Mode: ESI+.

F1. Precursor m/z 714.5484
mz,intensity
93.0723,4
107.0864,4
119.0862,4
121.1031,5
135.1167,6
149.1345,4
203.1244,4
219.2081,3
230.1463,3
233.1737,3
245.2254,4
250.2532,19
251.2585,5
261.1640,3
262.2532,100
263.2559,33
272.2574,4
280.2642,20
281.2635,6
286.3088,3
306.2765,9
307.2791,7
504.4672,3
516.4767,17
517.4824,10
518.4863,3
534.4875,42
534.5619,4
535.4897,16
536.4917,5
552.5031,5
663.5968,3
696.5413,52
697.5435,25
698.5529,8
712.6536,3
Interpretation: A weak lead: HexCer 34:2;O3, C40H75NO9, [M+H]+. Retention time: 11.5 min.
Assigned peaks: 107.0864 = C8H11+ | 119.0862 = C9H11+ | 135.1167 = C10H15+ | 245.2254 = C18H29+ | 250.2532 = C17H32N+ | 262.2532 = C18H32N+ | 280.2642 = C18H34NO+ | 516.4767 = C34H62NO2+ | 517.4824 = C31H65O5+ | 534.4875 = C34H64NO3+ | 534.5619 = C36H72NO+ | 696.5413 = C40H74NO8+ loss of H2O

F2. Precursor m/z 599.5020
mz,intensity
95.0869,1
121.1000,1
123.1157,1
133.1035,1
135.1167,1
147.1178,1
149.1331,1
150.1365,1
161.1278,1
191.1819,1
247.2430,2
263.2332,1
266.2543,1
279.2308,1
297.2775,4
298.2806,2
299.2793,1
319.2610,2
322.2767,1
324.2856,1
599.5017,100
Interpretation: Best ion formula, uncertain: C39H67O4+. Retention time: 11.6 min.

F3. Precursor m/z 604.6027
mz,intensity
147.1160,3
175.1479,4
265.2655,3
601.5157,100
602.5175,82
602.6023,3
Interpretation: Reads as inorganic or metal-containing ion. A better scan would help confirm this. Retention time: 11.4 min.

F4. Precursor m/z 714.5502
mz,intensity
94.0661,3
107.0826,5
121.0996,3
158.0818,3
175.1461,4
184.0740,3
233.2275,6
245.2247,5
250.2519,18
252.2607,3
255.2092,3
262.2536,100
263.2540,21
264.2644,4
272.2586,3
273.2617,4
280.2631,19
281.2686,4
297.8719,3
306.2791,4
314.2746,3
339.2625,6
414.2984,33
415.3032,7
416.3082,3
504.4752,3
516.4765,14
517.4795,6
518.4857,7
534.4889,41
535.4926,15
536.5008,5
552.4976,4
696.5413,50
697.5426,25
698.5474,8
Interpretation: A weak lead: HexCer 34:2;O3, C40H75NO9, [M+H]+. Retention time: 11.4 min.
Assigned peaks: 233.2275 = C17H29+ | 250.2519 = C17H32N+ | 262.2536 = C18H32N+ | 280.2631 = C18H34NO+ | 306.2791 = C20H36NO+ | 516.4765 = C34H62NO2+ | 534.4889 = C34H64NO3+ | 536.5008 = C34H66NO3+ | 552.4976 = C34H66NO4+ | 696.5413 = C40H74NO8+ loss of H2O

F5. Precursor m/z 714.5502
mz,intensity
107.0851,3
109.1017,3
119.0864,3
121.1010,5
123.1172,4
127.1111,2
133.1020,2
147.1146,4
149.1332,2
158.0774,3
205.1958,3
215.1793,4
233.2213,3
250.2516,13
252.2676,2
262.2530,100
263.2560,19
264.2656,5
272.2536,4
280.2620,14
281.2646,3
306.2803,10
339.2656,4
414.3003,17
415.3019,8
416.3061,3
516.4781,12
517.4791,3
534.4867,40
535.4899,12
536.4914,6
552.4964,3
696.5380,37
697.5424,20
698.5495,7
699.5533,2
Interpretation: A weak lead: HexCer 34:2;O3, C40H75NO9, [M+H]+. Retention time: 11.4 min.
Assigned peaks: 121.1010 = C9H13+ | 123.1172 = C9H15+ | 250.2516 = C17H32N+ | 262.2530 = C18H32N+ | 280.2620 = C18H34NO+ | 306.2803 = C20H36NO+ | 516.4781 = C34H62NO2+ | 534.4867 = C34H64NO3+ | 696.5380 = C40H74NO8+ loss of H2O

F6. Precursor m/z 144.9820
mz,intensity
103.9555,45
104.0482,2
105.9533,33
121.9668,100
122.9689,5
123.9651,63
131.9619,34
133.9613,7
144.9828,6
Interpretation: Reads as inorganic or metal-containing ion. Retention time: 11.2 min.

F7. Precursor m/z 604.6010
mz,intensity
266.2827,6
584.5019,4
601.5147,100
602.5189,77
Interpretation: Reads as inorganic or metal-containing ion. A better scan would help confirm this. Retention time: 11.4 min.

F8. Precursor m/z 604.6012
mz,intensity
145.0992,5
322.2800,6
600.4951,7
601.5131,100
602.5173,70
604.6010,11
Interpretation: Reads as inorganic or metal-containing ion. Retention time: 11.5 min.

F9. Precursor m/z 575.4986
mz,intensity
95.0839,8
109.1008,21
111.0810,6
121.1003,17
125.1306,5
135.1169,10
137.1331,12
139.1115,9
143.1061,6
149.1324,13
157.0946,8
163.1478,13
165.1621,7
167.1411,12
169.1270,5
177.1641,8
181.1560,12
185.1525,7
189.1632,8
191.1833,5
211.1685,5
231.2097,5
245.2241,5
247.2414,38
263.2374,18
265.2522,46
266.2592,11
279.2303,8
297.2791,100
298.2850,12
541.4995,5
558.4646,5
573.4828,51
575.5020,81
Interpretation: Likely formula C35H68O4 ([M+Na]+, ion C35H68NaO4+). Retention time: 11.2 min.
Structure candidates for C35H68O4 [M+Na]+, most likely first: 0.08 3-hexadecanoyloxypropyl hexadecanoate, CCCCCCCCCCCCCCCC(=O)OCCCOC(=O)CCCCCCCCCCCCCCC | 0.05 2-hexadecanoyloxypropyl hexadecanoate, CCCCCCCCCCCCCCCC(=O)OCC(C)OC(=O)CCCCCCCCCCCCCCC | 0.05 methyl 18-hexadecanoyloxyoctadecanoate, CCCCCCCCCCCCCCCC(=O)OCCCCCCCCCCCCCCCCCC(=O)OC | 0.82 not listed
Assigned peaks: 109.1008 = C8H13+ | 111.0810 = C7H11O+ | 121.1003 = C9H13+ | 135.1169 = C10H15+ | 137.1331 = C10H17+ | 139.1115 = C9H15O+ | 143.1061 = C8H15O2+ | 149.1324 = C11H17+ | 163.1478 = C12H19+ | 167.1411 = C9H20NaO+ | 177.1641 = C13H21+ | 181.1560 = C10H22NaO+ | 185.1525 = C11H21O2+ | 189.1632 = C14H21+ | 211.1685 = C13H23O2+ | 231.2097 = C17H27+ | 247.2414 = C18H31+ | 263.2374 = C18H31O+ | 265.2522 = C18H33O+ | 297.2791 = C19H37O2+ | 575.5020 = precursor

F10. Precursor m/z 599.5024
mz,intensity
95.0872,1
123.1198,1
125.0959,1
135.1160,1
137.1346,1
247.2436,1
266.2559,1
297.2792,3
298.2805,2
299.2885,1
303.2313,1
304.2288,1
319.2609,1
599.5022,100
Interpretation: Best ion formula, uncertain: C39H67O4+. Retention time: 11.5 min.

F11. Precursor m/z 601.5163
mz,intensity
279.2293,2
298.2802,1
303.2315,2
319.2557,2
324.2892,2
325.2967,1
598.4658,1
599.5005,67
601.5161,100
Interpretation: Ion formula C37H70NaO4+; adduct and structure open. Another ion of the same compound would help confirm this. Retention time: 11.2 min.

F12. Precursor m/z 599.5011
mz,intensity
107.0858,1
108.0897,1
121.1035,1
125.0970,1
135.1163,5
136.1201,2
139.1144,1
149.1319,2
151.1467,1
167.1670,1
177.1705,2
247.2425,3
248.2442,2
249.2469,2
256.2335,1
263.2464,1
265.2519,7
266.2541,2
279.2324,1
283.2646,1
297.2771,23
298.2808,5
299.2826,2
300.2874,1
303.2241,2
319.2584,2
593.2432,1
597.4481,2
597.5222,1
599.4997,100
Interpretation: Likely formula C37H68O4 ([M+Na]+, ion C37H68NaO4+). A better scan would help confirm this. Retention time: 11.3 min.
Structure candidates for C37H68O4 [M+Na]+, most likely first: 0.11 CCCCCC=CCC=CCCCCCCCC(=O)OC(C)COC(=O)CCCCCCCCCCCCCCC | 0.03 [(Z)-octadec-9-enoyl]oxymethyl (Z)-octadec-9-enoate, CCCCCCCCC=CCCCCCCCC(=O)OCOC(=O)CCCCCCCC=CCCCCCCCC | 0.03 3-hexadecanoyloxypropyl (9Z,12Z)-octadeca-9,12-dienoate, CCCCCC=CCC=CCCCCCCCC(=O)OCCCOC(=O)CCCCCCCCCCCCCCC | 0.83 not listed
Assigned peaks: 125.0970 = C8H13O+ | 135.1163 = C10H15+ | 149.1319 = C11H17+ | 247.2425 = C18H31+ | 265.2519 = C18H33O+ | 279.2324 = C18H31O2+ | 283.2646 = C18H35O2+ | 297.2771 = C19H37O2+ | 599.4997 = precursor

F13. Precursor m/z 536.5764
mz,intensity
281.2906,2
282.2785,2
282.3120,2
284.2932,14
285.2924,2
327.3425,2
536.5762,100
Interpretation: Best ion formula, uncertain: C36H74NO+. A better scan would help confirm this. Retention time: 11.6 min.
Structure candidates for C36H73NO [M+H]+, most likely first: 0.16 N-octadecyloctadecanamide, CCCCCCCCCCCCCCCCCCNC(=O)CCCCCCCCCCCCCCCCC | 0.84 not listed
Assigned peaks: 282.2785 = C18H36NO+ | 284.2932 = C18H38NO+ | 536.5762 = precursor

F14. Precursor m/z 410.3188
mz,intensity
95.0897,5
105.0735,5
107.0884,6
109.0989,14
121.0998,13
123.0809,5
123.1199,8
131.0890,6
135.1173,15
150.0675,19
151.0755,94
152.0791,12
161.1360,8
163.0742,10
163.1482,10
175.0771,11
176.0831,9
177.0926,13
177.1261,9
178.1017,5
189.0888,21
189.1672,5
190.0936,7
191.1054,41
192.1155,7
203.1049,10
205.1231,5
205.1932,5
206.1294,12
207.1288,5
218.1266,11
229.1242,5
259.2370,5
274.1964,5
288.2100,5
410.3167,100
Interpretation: By mass alone: 163.1482 C12H19+, 135.1173 C10H15+, 123.0809 C8H11O+. No formula scored well. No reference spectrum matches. Retention time: 11.3 min.

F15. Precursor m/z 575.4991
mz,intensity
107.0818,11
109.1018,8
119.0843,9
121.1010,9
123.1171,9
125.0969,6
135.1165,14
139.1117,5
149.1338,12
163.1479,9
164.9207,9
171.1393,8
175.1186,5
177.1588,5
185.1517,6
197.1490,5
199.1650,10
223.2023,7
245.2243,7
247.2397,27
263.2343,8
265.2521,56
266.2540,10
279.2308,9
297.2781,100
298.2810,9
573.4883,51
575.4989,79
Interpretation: Likely formula C35H68O4 ([M+Na]+, ion C35H68NaO4+). Likely class: Fatty Acyls. Retention time: 11.2 min.
Structure candidates for C35H68O4 [M+Na]+, most likely first: 0.08 3-hexadecanoyloxypropyl hexadecanoate, CCCCCCCCCCCCCCCC(=O)OCCCOC(=O)CCCCCCCCCCCCCCC | 0.05 2-hexadecanoyloxypropyl hexadecanoate, CCCCCCCCCCCCCCCC(=O)OCC(C)OC(=O)CCCCCCCCCCCCCCC | 0.05 methyl 18-hexadecanoyloxyoctadecanoate, CCCCCCCCCCCCCCCC(=O)OCCCCCCCCCCCCCCCCCC(=O)OC | 0.82 not listed
Assigned peaks: 109.1018 = C8H13+ | 121.1010 = C9H13+ | 123.1171 = C9H15+ | 125.0969 = C8H13O+ | 135.1165 = C10H15+ | 139.1117 = C9H15O+ | 163.1479 = C12H19+ | 223.2023 = C13H28NaO+ | 263.2343 = C16H32NaO+ | 265.2521 = C18H33O+ | 297.2781 = C19H37O2+ | 575.4989 = precursor

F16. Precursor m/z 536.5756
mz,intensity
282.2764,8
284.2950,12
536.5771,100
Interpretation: Ion formula C36H74NO+; adduct and structure open. A better scan would help confirm this. Retention time: 11.4 min.
Structure candidates for C36H73NO [M+H]+, most likely first: 0.29 N-octadecyloctadecanamide, CCCCCCCCCCCCCCCCCCNC(=O)CCCCCCCCCCCCCCCCC | 0.13 16-methyl-N-(16-methylheptadecyl)heptadecanamide, CC(C)CCCCCCCCCCCCCCCNC(=O)CCCCCCCCCCCCCCC(C)C | 0.07 N-(2-ethylhexadecyl)octadecanamide, CCCCCCCCCCCCCCCCCC(=O)NCC(CC)CCCCCCCCCCCCCC | 0.05 N-octadecan-3-yloctadecanamide, CCCCCCCCCCCCCCCCCC(=O)NC(CC)CCCCCCCCCCCCCCC | 0.46 not listed
Assigned peaks: 284.2950 = C18H38NO+ | 536.5771 = precursor

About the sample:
Species: Homo sapiens
Mass spectrometer: maXis
Study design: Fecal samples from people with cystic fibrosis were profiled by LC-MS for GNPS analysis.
Clinical group: cystic fibrosis
Material: feces
Data set: CF Fecal study
Repository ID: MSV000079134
